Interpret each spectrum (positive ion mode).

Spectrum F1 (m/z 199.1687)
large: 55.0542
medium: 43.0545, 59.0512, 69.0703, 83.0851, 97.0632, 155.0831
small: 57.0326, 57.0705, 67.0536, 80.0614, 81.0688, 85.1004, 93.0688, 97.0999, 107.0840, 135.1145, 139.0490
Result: C12H23O2+; most likely C12H22O2 as [M+H]+. No structure assigned.
Peak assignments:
97.0999 = C7H13+
93.0688 = C7H9+
85.1004 = C6H13+
83.0851 = C6H11+
81.0688 = C6H9+
69.0703 = C5H9+
67.0536 = C5H7+
57.0705 = C4H9+
57.0326 = C3H5O+
55.0542 = C4H7+
43.0545 = C3H7+

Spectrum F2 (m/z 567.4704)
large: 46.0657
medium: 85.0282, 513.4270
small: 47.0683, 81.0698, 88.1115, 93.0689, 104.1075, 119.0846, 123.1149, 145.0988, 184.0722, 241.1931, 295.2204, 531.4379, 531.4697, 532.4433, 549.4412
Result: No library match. Formula: undetermined. Low-mass fragments fit 104.1075 C5H14NO+, 88.1115 C5H14N+, 85.0282 C4H5O2+, 81.0698 C6H9+, 46.0657 C2H8N+.

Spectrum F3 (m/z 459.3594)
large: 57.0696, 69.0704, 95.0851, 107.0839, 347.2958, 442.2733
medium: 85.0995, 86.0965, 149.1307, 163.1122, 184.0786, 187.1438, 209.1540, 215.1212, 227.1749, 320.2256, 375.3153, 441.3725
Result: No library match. Formula: undetermined. Low-mass fragments fit 163.1122 C11H15O+, 95.0851 C7H11+, 86.0965 C5H12N+, 69.0704 C5H9+, 57.0696 C4H9+.

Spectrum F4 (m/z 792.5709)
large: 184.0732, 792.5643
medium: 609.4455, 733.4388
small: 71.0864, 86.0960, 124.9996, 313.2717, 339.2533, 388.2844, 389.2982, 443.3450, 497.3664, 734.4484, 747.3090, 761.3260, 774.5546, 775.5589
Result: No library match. Formula: undetermined. Low-mass fragments fit 86.0960 C5H12N+, 71.0864 C5H11+.

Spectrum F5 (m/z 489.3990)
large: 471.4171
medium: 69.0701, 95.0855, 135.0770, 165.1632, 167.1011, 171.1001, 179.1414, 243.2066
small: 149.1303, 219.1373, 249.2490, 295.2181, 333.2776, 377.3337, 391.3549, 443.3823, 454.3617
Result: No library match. Formula: undetermined. Precursor loses H2O + NH3 to 454.3617. Low-mass fragments fit 165.1632 C12H21+, 95.0855 C7H11+, 69.0701 C5H9+.

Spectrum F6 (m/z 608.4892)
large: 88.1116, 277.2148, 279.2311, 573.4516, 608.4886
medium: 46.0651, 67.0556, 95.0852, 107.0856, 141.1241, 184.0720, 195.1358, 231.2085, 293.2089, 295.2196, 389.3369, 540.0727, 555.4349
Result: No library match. Formula: undetermined. Precursor loses H2O + NH3 to 573.4516. Low-mass fragments fit 107.0856 C8H11+, 95.0852 C7H11+, 88.1116 C5H14N+, 46.0651 C2H8N+.

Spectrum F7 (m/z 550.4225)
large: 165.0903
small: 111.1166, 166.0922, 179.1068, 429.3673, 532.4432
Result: Tentative composition C31H56N3O5+.
Ranked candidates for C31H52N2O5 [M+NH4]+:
Cc1c(C)c2c(c(C)c1O)CC(OC(=O)NC(N)=O)C(C)(CCCC(C)CCCC(C)CCCC(C)C)O2: 16%
something else: 84%
Peak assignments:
429.3673 = C24H49N2O4+
165.0903 = C10H13O2+

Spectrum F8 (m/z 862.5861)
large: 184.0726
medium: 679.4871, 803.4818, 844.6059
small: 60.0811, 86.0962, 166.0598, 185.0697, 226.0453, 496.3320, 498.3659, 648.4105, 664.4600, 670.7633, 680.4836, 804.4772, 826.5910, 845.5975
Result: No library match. Formula: undetermined. Low-mass fragments fit 86.0962 C5H12N+, 60.0811 C3H10N+.

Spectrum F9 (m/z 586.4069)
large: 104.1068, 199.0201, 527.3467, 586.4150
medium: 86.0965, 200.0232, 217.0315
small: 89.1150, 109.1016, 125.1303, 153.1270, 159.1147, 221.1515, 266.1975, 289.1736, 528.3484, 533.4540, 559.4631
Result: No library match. Formula: undetermined. Low-mass fragments fit 109.1016 C8H13+, 104.1068 C5H14NO+, 86.0965 C5H12N+.

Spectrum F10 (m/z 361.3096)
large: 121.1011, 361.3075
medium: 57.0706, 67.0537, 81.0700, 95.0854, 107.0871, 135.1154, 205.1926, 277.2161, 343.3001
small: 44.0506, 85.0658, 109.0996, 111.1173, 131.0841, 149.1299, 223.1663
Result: A weak lead: FA 24:4, C24H40O2, [M+H]+.
Peak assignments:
361.3075 = C24H41O2+ (precursor)
343.3001 = C24H39O+ loss of H2O
277.2161 = C18H29O2+ loss of C6H12
121.1011 = C9H13+
111.1173 = C8H15+
95.0854 = C7H11+
85.0658 = C5H9O+
81.0700 = C6H9+
67.0537 = C5H7+
57.0706 = C4H9+

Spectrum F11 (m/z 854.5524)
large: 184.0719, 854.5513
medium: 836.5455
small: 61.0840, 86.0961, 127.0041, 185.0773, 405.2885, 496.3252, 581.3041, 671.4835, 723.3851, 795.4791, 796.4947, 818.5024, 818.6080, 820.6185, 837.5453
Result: C46H81NO11P+; most likely C46H80NO11P as [M+H]+. No structure assigned.
Ranked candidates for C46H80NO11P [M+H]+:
PC(18:4(6Z,9Z,12Z,15Z)/PGF1alpha), CCC=CCC=CCC=CCC=CCCCCC(=O)OCC(COP(=O)([O-])OCC[N+](C)(C)C)OC(=O)CCCCCCC1C(O)CC(O)C1C=CC(O)CCCCC: 4%
something else: 96%
Peak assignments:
854.5513 = C46H81NO11P+ (precursor)
836.5455 = C46H79NO10P+ loss of H2O
795.4791 = C43H72O11P+ loss of C3H9N
581.3041 = C27H50O11P+
496.3252 = C27H46NO7+
184.0719 = C5H15NO4P+
86.0961 = C5H12N+

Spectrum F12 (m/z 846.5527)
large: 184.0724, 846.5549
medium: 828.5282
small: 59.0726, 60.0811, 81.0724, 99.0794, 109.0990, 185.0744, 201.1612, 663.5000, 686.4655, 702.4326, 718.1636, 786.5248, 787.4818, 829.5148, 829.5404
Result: Tentative composition C44H81NO12P+.
Peak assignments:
846.5549 = C44H81NO12P+ (precursor)
702.4326 = C36H65NO10P+
184.0724 = C5H15NO4P+
99.0794 = C6H11O+
60.0811 = C3H10N+

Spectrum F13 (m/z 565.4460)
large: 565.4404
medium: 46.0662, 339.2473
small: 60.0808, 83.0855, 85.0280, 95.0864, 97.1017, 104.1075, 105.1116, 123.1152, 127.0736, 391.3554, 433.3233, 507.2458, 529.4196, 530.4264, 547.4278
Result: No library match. Formula: undetermined. Low-mass fragments fit 104.1075 C5H14NO+, 97.1017 C7H13+, 95.0864 C7H11+, 85.0280 C4H5O2+, 83.0855 C6H11+, 60.0808 C3H10N+, 46.0662 C2H8N+.

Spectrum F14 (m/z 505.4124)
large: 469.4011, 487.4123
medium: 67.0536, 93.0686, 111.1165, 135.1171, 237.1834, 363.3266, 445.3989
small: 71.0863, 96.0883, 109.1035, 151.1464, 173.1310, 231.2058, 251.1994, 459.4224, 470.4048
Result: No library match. Formula: undetermined. Low-mass fragments fit 135.1171 C10H15+, 111.1165 C8H15+, 71.0863 C5H11+, 67.0536 C5H7+.

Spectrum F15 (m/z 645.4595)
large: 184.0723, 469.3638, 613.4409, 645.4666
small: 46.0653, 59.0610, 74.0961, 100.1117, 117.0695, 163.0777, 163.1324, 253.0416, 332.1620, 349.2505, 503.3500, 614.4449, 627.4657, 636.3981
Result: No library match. Formula: undetermined. Low-mass fragments fit 163.1324 C8H19O3+, 117.0695 C9H9+, 100.1117 C6H14N+, 74.0961 C4H12N+, 46.0653 C2H8N+.

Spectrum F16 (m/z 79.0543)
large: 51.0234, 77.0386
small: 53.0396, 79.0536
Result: Tentative composition C6H7+.

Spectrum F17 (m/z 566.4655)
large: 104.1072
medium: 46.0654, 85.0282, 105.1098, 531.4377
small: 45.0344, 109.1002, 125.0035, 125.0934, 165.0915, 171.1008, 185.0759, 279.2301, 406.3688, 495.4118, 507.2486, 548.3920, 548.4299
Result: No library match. Formula: undetermined. Low-mass fragments fit 104.1072 C5H14NO+, 85.0282 C4H5O2+, 46.0654 C2H8N+, 45.0344 C2H5O+.

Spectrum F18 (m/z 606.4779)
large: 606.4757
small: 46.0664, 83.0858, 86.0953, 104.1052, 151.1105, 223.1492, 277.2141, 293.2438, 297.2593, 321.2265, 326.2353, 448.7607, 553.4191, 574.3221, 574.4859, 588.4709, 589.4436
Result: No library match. Formula: undetermined. Low-mass fragments fit 86.0953 C5H12N+, 83.0858 C6H11+.

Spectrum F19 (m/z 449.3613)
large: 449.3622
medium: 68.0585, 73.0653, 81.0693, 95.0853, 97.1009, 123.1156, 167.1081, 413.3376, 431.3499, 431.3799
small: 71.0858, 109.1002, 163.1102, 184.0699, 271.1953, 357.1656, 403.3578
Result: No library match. Candidate ion formulas, none certain: C26H50NaO4+ (score 0.11, explains 69%). Precursor loses H2O to 431.3499, 2 H2O to 413.3376. Low-mass fragments fit 97.1009 C7H13+, 95.0853 C7H11+, 81.0693 C6H9+, 73.0653 C4H9O+, 71.0858 C5H11+.

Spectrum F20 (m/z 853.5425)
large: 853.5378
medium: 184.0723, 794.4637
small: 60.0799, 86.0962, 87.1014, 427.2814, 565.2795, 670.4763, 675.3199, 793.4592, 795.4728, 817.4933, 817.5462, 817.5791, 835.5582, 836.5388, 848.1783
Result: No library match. Formula: undetermined. Precursor loses C3H9N to 794.4637. Low-mass fragments fit 86.0962 C5H12N+, 60.0799 C3H10N+.

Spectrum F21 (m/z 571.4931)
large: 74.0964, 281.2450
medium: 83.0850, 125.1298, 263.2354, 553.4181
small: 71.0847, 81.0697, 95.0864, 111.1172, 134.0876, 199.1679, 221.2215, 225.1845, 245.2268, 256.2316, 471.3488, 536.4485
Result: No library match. Formula: undetermined. Low-mass fragments fit 111.1172 C8H15+, 95.0864 C7H11+, 83.0850 C6H11+, 81.0697 C6H9+, 74.0964 C4H12N+, 71.0847 C5H11+.

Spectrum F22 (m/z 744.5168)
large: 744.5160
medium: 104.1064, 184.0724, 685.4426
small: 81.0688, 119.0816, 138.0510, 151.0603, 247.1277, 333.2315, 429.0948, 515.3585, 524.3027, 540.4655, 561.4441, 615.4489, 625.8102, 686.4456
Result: Likely the lipid PC 32:3;O (C40H74NO9P, [M+H]+).
Peak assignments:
744.5160 = C40H75NO9P+ (precursor)
685.4426 = C37H66O9P+ loss of C3H9N
561.4441 = C35H62O3P+
184.0724 = C5H15NO4P+
151.0603 = C5H11O5+
104.1064 = C5H14NO+
81.0688 = C6H9+

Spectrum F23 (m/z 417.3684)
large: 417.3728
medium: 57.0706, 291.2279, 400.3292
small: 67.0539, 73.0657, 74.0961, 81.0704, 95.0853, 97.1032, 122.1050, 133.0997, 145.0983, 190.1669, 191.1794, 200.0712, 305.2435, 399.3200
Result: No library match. Candidate ion formulas, none certain: C23H49N2O4+ (score 0.36, explains 73%). Low-mass fragments fit 95.0853 C7H11+, 81.0704 C6H9+, 74.0961 C4H12N+, 73.0657 C4H9O+, 67.0539 C5H7+, 57.0706 C4H9+.

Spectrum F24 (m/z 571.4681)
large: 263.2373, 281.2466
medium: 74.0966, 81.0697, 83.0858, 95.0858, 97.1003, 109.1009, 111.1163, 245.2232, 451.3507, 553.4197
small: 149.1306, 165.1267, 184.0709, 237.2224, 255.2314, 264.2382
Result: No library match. Formula: undetermined. Low-mass fragments fit 111.1163 C8H15+, 109.1009 C8H13+, 97.1003 C7H13+, 95.0858 C7H11+, 83.0858 C6H11+, 81.0697 C6H9+, 74.0966 C4H12N+.

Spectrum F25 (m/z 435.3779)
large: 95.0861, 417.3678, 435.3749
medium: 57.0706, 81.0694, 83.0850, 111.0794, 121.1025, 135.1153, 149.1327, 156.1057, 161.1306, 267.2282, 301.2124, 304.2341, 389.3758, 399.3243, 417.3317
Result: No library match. Candidate ion formulas, none certain: C23H51N2O5+ (score 0.21, explains 56%). Precursor loses H2O to 417.3678. Low-mass fragments fit 149.1327 C11H17+, 95.0861 C7H11+, 83.0850 C6H11+, 81.0694 C6H9+, 57.0706 C4H9+.

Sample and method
Species: Homo sapiens
MS platform: 6545 Q-TOF LC/MS
Study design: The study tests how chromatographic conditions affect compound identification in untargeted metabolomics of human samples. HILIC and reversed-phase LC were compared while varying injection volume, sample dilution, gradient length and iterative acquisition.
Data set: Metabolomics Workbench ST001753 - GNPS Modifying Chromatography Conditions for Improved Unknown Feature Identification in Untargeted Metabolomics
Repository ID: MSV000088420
